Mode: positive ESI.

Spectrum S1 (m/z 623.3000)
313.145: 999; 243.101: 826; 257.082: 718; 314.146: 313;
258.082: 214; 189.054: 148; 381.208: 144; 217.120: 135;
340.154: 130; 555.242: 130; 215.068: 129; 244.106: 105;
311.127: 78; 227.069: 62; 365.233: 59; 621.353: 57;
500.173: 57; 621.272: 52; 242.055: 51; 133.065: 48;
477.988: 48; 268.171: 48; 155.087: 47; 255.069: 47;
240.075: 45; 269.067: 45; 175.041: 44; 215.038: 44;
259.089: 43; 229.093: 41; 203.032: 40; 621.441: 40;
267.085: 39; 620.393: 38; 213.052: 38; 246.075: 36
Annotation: Best ion formula, uncertain: C39H43O7+. Eluted at 620 s.

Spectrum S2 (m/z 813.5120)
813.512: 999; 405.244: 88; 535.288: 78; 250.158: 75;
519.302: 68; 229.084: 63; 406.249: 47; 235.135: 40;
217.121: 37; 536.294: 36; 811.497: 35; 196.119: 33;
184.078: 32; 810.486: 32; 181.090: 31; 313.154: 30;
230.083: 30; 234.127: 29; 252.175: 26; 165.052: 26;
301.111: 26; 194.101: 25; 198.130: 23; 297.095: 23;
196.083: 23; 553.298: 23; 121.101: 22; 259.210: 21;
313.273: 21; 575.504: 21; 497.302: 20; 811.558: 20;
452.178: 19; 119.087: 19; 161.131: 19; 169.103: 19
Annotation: Best ion formula, uncertain: C45H74NaO11+. This scan alone may not settle the call. Eluted at 623 s.

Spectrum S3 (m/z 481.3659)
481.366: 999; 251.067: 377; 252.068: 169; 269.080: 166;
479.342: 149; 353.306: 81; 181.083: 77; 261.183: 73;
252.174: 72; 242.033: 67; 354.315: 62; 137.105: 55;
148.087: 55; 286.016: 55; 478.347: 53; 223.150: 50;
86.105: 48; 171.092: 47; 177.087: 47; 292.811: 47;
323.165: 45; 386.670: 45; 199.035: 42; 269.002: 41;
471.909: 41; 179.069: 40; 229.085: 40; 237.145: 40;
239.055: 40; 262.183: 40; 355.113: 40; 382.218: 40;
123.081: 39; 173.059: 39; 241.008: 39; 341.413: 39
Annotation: Best ion formula, uncertain: C30H50NaO3+. This ion alone may not settle the call. Eluted at 624 s.

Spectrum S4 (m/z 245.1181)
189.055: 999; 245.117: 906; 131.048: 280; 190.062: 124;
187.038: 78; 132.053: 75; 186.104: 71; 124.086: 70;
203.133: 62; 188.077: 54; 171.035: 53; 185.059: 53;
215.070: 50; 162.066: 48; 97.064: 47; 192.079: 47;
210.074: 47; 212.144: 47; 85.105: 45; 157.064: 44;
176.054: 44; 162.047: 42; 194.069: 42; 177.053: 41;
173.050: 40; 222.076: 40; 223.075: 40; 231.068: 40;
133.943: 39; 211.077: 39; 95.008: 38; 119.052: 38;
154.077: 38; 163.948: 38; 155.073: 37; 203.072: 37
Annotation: [M+H]+ of C15H16O3; best candidate, uncertain: Osthole, COc1ccc2ccc(=O)oc2c1CC=C(C)C. Class: Coumarins and derivatives. Eluted at 625 s.
Peaks: 185.059 C12H9O2+ (C3H8O lost); 187.038 C11H7O3+ (C4H10 lost); 189.055 C11H9O3+ (C4H8 lost); 190.062 C11H10O3+•; 215.070 C13H11O3+ (C2H6 lost); 245.117 C15H17O3+ (precursor)
Chance of each structure for C15H16O3 [M+H]+: 0.58 Osthole, COc1ccc2ccc(=O)oc2c1CC=C(C)C; 0.03 7-methoxy-8-pent-2-enylchromen-2-one, CCC=CCc1c(OC)ccc2ccc(=O)oc12; 0.39 something else

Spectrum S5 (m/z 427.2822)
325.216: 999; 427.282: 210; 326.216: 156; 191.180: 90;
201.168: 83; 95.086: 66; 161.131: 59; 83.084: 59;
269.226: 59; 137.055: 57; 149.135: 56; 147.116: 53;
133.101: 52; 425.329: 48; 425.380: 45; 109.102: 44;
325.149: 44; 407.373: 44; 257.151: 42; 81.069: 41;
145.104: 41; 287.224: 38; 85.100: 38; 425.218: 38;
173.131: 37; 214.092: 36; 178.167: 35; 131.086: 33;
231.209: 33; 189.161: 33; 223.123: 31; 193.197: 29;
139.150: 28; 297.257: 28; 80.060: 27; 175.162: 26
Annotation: Best ion formula, uncertain: C25H40NaO4+. Eluted at 626 s.
Peaks: 81.069 C6H9+; 95.086 C7H11+; 133.101 C10H13+; 147.116 C11H15+; 191.180 C14H23+; 257.151 C15H22NaO2+ (C10H18O2 lost); 269.226 C20H29+ (C5H11NaO4 lost); 325.216 C22H29O2+ (C3H11NaO2 lost); 427.282 C25H40NaO4+ (precursor)

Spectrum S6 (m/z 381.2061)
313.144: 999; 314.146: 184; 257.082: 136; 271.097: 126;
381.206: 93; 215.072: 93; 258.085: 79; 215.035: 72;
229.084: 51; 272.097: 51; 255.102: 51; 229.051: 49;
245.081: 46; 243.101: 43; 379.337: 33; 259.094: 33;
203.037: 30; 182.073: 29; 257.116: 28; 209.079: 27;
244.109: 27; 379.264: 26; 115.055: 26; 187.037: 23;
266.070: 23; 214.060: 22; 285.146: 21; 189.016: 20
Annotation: Likely formula C24H28O4 ([M+H]+, ion C24H29O4+). This scan alone may not settle the call. Eluted at 627 s.
Peaks: 243.101 C15H15O3+ (C9H14O lost); 245.081 C14H13O4+ (C10H16 lost); 255.102 C16H15O3+ (C8H14O lost); 257.082 C15H13O4+ (C9H16 lost); 271.097 C16H15O4+ (C8H14 lost); 313.144 C19H21O4+ (C5H8 lost); 381.206 C24H29O4+ (precursor)

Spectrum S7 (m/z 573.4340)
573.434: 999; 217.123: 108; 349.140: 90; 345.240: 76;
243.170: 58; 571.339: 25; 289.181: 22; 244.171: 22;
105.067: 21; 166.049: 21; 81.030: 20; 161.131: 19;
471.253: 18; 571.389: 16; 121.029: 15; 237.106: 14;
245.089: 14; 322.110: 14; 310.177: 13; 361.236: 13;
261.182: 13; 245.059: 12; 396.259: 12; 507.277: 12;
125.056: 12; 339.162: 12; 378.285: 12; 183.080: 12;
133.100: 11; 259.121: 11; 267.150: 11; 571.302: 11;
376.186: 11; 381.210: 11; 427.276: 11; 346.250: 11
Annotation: Best ion formula, uncertain: C30H62NaO8+. This ion alone may not settle the call. Eluted at 627 s.

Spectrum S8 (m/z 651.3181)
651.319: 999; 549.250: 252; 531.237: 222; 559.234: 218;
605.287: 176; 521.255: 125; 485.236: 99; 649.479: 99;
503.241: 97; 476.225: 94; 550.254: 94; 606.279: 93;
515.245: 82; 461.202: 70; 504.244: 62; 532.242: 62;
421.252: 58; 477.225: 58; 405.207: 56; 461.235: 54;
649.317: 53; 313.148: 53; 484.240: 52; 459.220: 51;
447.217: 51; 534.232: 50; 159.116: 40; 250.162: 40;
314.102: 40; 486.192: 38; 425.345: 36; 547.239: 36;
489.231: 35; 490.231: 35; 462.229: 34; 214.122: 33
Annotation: Best ion formula, uncertain: C38H43N4O6+. This scan alone may not settle the call. Eluted at 628 s.
Peaks: 159.116 C12H15+; 214.122 C14H16NO+; 447.217 C28H31O5+; 459.220 C32H29NO2+•; 462.229 C28H32NO5+ (C10H11N3O lost); 476.225 C35H28N2+•; 477.225 C27H31N3O5+•; 485.236 C34H31NO2+•; 486.192 C29H28NO6+ (C9H15N3 lost); 489.231 C36H29N2+ (C2H14N2O6 lost); 503.241 C29H33N3O5+•; 504.244 C36H30N3+ (C2H13NO6 lost); 515.245 C33H31N4O2+ (C5H12O4 lost); 521.255 C32H33N4O3+ (C6H10O3 lost); 531.237 C30H33N3O6+•; 534.232 C37H30N2O2+•; 549.250 C33H33N4O4+ (C5H10O2 lost); 651.319 C38H43N4O6+ (precursor)

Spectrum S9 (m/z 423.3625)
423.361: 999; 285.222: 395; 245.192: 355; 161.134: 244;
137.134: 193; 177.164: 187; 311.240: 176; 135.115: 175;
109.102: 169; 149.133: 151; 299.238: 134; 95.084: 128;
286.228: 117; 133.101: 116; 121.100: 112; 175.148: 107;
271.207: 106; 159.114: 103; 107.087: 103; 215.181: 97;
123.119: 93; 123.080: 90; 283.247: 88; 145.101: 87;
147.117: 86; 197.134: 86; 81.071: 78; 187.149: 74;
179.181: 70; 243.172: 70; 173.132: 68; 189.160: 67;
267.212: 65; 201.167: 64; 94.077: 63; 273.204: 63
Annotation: Best ion formula, uncertain: C30H47O+. Eluted at 630 s.

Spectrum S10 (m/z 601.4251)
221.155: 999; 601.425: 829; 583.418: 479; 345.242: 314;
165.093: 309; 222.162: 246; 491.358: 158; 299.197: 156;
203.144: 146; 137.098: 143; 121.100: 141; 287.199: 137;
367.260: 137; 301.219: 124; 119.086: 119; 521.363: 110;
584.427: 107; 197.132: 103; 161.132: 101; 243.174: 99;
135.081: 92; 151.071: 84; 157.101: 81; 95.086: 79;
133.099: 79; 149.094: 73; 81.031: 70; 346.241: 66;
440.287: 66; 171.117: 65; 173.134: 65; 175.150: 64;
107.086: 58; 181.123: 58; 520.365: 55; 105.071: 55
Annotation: Best ion formula, uncertain: C40H57O4+. This scan alone may not settle the call. Eluted at 633 s.

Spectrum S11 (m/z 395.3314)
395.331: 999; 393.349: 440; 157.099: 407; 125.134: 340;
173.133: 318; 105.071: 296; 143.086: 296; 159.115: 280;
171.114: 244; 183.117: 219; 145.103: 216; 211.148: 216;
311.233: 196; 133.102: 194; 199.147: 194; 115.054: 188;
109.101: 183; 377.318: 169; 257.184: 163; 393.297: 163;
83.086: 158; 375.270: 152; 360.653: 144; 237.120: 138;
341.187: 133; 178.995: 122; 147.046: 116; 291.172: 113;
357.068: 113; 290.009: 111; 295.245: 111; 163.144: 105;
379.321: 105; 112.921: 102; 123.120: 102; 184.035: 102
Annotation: Best ion formula, uncertain: C28H43O+. Eluted at 634 s.

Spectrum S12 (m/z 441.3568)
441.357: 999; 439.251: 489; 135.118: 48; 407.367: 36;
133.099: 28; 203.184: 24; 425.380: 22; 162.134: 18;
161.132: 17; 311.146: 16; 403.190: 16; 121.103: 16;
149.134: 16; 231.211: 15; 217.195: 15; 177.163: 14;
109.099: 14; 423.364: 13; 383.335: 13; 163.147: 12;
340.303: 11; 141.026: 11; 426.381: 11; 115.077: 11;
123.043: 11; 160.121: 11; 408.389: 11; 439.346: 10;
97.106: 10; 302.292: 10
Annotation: Best ion formula, uncertain: C24H50NaO5+. This ion alone may not settle the call. Eluted at 635 s.

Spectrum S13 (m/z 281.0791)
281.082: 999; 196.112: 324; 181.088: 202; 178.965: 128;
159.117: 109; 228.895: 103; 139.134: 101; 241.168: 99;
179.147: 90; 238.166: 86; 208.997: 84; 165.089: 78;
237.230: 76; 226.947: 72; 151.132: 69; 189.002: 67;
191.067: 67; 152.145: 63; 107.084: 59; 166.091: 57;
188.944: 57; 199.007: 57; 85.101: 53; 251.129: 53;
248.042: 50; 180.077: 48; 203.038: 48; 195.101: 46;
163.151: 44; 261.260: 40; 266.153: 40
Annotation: Small ions: 85.101 C6H13+. Eluted at 637 s.

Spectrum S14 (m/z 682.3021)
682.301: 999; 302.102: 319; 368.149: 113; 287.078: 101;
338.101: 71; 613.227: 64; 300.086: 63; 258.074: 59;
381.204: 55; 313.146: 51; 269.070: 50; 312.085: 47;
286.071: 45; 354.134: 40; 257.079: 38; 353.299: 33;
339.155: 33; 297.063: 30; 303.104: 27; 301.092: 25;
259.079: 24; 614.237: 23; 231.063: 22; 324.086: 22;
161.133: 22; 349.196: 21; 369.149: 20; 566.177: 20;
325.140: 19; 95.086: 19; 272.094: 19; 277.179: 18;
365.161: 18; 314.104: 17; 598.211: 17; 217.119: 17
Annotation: [M+H]+ of C40H43NO9; a weak lead is C=CC(C)(C)c1cc2c(O)c3c(c(C(C)(C)C=C)c2oc1=O)OC(C)(C)CC3c1c(OC)cc(O)c2c(=O)c3ccc(OC)c(OC)c3[nH]c12 or something close to it. Class: Quinolines and derivatives. Eluted at 637 s.
Peaks: 95.086 C7H11+; 161.133 C12H17+; 258.074 C11H14O7+•; 277.179 C17H25O3+; 286.071 C15H12NO5+; 300.086 C16H14NO5+; 302.102 C16H16NO5+; 312.085 C14H16O8+•; 313.146 C22H19NO+•; 338.101 C16H18O8+•; 349.196 C27H25+; 354.134 C20H20NO5+; 365.161 C19H25O7+; 368.149 C21H22NO5+; 369.149 C25H21O3+; 614.237 C35H36NO9+ (C5H8 lost); 682.301 C40H44NO9+ (precursor)
Chance of each structure for C40H43NO9 [M+H]+: 0.38 C=CC(C)(C)c1cc2c(O)c3c(c(C(C)(C)C=C)c2oc1=O)OC(C)(C)CC3c1c(OC)cc(O)c2c(=O)c3ccc(OC)c(OC)c3[nH]c12; 0.62 something else

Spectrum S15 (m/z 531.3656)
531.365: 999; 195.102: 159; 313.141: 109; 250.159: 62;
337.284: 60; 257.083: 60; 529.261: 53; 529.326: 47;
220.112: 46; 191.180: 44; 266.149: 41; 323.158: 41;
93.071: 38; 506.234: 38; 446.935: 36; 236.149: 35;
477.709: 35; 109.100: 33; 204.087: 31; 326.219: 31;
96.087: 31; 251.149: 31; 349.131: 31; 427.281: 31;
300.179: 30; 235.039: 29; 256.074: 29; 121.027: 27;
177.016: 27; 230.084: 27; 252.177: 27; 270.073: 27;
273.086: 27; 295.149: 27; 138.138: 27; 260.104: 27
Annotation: Best ion formula, uncertain: C30H52NaO6+. This scan alone may not settle the call. Eluted at 637 s.

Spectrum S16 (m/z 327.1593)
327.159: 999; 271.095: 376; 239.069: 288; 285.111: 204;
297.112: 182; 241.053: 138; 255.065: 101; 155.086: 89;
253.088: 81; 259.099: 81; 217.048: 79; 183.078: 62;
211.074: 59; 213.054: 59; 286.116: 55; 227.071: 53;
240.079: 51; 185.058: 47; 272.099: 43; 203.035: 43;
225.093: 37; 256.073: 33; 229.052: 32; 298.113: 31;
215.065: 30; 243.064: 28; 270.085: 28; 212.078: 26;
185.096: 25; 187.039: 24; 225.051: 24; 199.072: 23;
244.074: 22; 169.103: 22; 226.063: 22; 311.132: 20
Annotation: Ion formula C20H23O4+; adduct and structure open. This scan alone may not settle the call. Eluted at 639 s.

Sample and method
Organism or sample type: Citrus sinensis
Acquired on: maXis 4G
Preparation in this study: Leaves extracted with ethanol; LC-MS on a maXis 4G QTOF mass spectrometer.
Sample metadata: material: leaf; extract: ethanol; method: maXis 4G LC-MS
Dataset: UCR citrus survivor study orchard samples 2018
